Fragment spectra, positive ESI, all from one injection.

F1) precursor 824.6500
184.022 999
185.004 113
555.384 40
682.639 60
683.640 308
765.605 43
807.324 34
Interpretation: Best ion formula, uncertain: C48H91NO7P+. This scan alone may not settle the call. It comes off at 51.4 min.

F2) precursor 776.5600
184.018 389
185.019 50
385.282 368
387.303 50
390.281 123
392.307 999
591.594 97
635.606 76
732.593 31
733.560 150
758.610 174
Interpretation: Best ion formula, uncertain: C45H79NO7P+. This scan alone may not settle the call. It comes off at 51.4 min.

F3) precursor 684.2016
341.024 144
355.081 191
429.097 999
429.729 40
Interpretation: Reads as siloxane background ion. This scan alone may not settle the call. (p = 0.93). It comes off at 51.5 min.

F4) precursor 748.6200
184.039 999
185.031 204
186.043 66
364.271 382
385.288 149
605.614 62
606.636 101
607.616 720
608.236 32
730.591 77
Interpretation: Best ion formula, uncertain: C42H87NO7P+. This scan alone may not settle the call. It comes off at 51.5 min.

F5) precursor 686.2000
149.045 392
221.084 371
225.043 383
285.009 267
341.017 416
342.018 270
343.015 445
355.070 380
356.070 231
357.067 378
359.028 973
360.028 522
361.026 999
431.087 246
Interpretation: Reads as siloxane background ion. (p = 0.95). It comes off at 51.6 min.

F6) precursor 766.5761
184.048 205
361.285 244 C20H42O3P+
378.296 59
406.335 999
625.595 649
707.576 68
748.654 144
Interpretation: Best ion formula, uncertain: C44H81NO7P+. This scan alone may not settle the call. (p = 0.73). It comes off at 51.6 min.

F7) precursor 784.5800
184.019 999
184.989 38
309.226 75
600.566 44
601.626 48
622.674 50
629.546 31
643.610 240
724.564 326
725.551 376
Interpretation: Best ion formula, uncertain: C44H83NO8P+. This scan alone may not settle the call. Much of the strong signal is not assigned to this ion. It comes off at 51.6 min.

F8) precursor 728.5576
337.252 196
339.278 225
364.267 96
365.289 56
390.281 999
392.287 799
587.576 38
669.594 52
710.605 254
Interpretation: Best ion formula, uncertain: C41H79NO7P+. This scan alone may not settle the call. It comes off at 52.0 min.

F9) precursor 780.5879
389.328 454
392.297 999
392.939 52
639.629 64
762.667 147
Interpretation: Best ion formula, uncertain: C45H83NO7P+. It comes off at 52.2 min.

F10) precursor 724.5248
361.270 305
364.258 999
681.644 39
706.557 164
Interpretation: The ion is C41H75NO7P+. This scan alone may not settle the call. It comes off at 52.2 min.

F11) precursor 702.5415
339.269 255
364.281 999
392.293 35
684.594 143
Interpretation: Best ion formula, uncertain: C39H77NO7P+. This scan alone may not settle the call. It comes off at 52.3 min.

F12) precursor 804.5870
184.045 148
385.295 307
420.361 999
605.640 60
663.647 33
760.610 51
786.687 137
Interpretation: Best ion formula, uncertain: C47H83NO7P+. Class: Glycerophospholipids. This scan alone may not settle the call. (p = 0.88). It comes off at 52.4 min.

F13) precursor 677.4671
383.140 57 C22H24O4P+
439.203 161 C26H32O4P+
509.280 252 C31H42O4P+
565.343 999 C35H50O4P+
621.406 134 C39H58O4P+ (C4H8 lost)
Interpretation: Best ion formula, uncertain: C43H66O4P+. (p = 0.52). It comes off at 52.4 min.

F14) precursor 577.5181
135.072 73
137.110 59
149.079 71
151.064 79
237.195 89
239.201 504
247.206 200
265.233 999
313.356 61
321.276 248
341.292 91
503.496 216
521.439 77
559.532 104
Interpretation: Best ion formula, uncertain: C37H69O4+. It comes off at 52.5 min.

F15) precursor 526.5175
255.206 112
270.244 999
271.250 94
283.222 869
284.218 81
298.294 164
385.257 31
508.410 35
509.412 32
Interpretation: The ion is C33H68NO3+. This scan alone may not settle the call. It comes off at 52.7 min.

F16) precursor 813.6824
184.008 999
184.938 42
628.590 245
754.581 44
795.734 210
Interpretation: Best ion formula, uncertain: C47H94N2O6P+. This scan alone may not settle the call. (p = 0.69). It comes off at 52.9 min.

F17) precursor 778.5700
183.990 121
184.998 55
186.000 49
387.267 437
390.263 68 C23H36NO4+
392.259 999 C26H34NO2+
393.241 56
418.299 55
420.334 40
637.563 153
735.562 75
760.602 161
Interpretation: Best ion formula, uncertain: C45H81NO7P+. This scan alone may not settle the call. (p = 0.73). It comes off at 52.9 min.

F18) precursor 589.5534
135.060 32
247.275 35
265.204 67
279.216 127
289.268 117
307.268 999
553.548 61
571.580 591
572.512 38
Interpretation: The ion is C39H73O3+. This scan alone may not settle the call. Much of the strong signal is not assigned to this ion. It comes off at 53.0 min.

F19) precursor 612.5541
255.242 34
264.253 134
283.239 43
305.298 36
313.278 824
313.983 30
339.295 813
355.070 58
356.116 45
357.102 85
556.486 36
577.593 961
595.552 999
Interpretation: The ion is C37H74NO5+. This scan alone may not settle the call. It comes off at 53.1 min.

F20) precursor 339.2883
93.070 39 C7H9+
95.085 177 C7H11+
97.101 132 C7H13+
107.085 53 C8H11+
109.101 118 C8H13+
111.117 62 C8H15+
121.101 145 C9H13+
123.117 53 C9H15+
135.117 146 C10H15+
149.132 76 C11H17+
163.148 38 C12H19+
247.242 53 C18H31+ (C3H8O3 lost)
265.252 70 C18H33O+ (C3H6O2 lost)
339.289 999 precursor
Interpretation: C21H39O3+; most likely C21H40O4 as [M+H-H2O]+. No structure assigned. (p = 0.84). It comes off at 53.2 min.

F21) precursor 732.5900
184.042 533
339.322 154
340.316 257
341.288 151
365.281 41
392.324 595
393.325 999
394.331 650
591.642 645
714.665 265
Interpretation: The ion is C41H83NO7P+. This scan alone may not settle the call. It comes off at 53.3 min.

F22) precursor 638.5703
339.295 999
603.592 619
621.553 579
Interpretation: Best ion formula, uncertain: C39H76NO5+. Much of the strong signal is not assigned to this ion. It comes off at 53.4 min.

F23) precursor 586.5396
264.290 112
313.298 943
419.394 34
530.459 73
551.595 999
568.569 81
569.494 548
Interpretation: The ion is C35H72NO5+. Much of the strong signal is not assigned to this ion. It comes off at 53.5 min.

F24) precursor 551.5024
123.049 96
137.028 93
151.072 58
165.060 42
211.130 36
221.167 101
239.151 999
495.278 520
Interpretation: The ion is C35H67O4+. This scan alone may not settle the call. It comes off at 53.5 min.

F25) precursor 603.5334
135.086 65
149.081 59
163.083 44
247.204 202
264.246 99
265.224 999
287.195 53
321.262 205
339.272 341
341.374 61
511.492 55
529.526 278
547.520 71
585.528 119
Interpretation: Best ion formula, uncertain: C39H71O4+. This scan alone may not settle the call. Much of the strong signal is not assigned to this ion. It comes off at 53.5 min.

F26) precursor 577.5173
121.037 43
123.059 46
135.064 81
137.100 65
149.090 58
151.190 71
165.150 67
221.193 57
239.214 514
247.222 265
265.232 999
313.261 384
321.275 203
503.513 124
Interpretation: The ion is C37H69O4+. This scan alone may not settle the call. Much of the strong signal is not assigned to this ion. It comes off at 53.5 min.

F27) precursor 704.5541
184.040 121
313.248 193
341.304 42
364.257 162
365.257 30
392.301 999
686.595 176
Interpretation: Best ion formula, uncertain: C39H79NO7P+. This scan alone may not settle the call. It comes off at 53.6 min.

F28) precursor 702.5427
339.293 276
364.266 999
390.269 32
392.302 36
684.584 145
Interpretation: The ion is C39H77NO7P+. It comes off at 54.0 min.

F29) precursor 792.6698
184.019 133
264.251 493
600.663 43
607.629 75
612.643 999 C43H82N+
613.359 34
614.659 142 C43H84N+
630.668 301
651.585 156
Interpretation: Tentatively the lipid HexCer 42:2;O2 (C48H91NO8, [M+H-H2O]+). This scan alone may not settle the call. (p = 0.65). It comes off at 54.2 min.

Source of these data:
Organism: Homo sapiens
Acquired on: LTQ Orbitrap Velos
Preparation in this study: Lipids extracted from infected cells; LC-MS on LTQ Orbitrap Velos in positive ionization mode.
Sample metadata: method: lipidomics, positive ionization, LTQ Orbitrap Velos; treatment: icSARS-CoV infection; dose: MOI 5; time: 48 h post-infection; strain: 2B4; material: cells
Dataset: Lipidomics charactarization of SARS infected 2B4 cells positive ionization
